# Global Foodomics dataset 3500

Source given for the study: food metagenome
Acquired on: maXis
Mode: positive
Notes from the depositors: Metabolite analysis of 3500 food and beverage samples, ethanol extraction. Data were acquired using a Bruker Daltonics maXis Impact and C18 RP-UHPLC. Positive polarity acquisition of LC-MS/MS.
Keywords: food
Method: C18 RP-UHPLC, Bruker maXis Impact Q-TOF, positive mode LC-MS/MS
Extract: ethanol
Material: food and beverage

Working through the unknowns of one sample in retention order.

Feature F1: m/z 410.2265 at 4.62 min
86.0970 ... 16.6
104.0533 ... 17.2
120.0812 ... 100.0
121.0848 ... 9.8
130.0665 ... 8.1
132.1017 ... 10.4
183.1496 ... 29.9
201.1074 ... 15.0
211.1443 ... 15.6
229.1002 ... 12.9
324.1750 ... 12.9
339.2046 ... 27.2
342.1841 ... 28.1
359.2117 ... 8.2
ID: Low-mass fragments fit 120.0812 C8H10N+, 86.0970 C5H12N+. No confident formula. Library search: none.

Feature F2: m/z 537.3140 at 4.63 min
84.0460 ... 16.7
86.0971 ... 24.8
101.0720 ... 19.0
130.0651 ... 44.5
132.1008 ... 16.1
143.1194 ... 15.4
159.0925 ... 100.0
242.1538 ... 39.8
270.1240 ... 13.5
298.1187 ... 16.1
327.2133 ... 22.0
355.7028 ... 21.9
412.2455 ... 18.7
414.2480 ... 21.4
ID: Low-mass fragments fit 130.0651 C9H8N+, 86.0971 C5H12N+. No confident formula. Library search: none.

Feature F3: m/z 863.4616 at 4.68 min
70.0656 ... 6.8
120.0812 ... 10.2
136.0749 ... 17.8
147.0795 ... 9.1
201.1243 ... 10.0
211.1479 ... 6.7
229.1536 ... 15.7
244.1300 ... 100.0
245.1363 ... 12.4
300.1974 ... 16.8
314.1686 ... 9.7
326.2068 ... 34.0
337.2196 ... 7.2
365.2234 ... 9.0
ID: Low-mass fragments fit 120.0812 C8H10N+, 70.0656 C4H8N+. No confident formula. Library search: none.

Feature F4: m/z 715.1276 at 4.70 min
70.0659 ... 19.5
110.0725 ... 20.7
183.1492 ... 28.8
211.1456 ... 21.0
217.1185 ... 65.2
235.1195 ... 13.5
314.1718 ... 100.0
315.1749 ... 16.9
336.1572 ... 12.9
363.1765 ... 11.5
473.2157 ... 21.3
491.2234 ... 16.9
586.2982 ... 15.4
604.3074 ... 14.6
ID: Low-mass fragments fit 70.0659 C4H8N+. No confident formula. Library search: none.

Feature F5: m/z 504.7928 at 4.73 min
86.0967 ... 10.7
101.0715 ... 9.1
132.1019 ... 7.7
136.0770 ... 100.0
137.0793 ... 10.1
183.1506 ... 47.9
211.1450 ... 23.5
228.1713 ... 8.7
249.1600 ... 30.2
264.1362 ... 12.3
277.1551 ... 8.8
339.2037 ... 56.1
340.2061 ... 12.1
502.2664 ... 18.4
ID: Low-mass fragments fit 101.0715 C4H9N2O+, 86.0967 C5H12N+. No confident formula. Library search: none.

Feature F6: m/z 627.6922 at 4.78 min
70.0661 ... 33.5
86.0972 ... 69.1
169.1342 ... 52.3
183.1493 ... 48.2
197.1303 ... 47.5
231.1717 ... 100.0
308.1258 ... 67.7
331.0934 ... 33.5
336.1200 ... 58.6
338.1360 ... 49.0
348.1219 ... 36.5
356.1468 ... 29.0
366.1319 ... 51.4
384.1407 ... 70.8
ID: Low-mass fragments fit 169.1342 C9H17N2O+, 86.0972 C5H12N+. No confident formula. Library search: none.

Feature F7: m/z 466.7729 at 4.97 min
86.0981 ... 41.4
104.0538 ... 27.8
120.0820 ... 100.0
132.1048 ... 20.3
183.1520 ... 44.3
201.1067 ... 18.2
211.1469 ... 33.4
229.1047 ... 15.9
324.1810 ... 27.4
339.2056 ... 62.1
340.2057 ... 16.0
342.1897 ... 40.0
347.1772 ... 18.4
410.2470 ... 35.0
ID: No confident formula. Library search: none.

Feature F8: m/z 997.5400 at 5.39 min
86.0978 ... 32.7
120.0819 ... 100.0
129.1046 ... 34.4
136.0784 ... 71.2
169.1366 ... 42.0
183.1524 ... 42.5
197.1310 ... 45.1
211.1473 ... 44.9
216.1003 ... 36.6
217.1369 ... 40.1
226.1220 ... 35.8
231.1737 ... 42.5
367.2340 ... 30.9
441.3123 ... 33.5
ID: No confident formula. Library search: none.

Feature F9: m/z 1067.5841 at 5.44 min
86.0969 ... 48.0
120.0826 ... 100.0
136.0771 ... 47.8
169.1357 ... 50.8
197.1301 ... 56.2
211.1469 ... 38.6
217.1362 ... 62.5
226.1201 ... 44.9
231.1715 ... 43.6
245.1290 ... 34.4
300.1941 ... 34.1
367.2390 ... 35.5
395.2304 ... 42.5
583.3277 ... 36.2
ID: Best ion formula, uncertain: C52H79N10O14+.
Assigned peaks: 245.1290: C14H17N2O2+; 231.1715: C11H23N2O3+; 211.1469: C16H19+; 86.0969: C5H12N+

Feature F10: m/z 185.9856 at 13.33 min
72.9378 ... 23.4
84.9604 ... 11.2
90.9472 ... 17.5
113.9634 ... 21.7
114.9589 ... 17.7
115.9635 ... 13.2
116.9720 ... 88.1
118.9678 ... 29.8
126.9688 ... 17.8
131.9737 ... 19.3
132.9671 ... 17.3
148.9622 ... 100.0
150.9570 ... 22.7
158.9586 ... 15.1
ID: Likely inorganic or metal-containing ion.
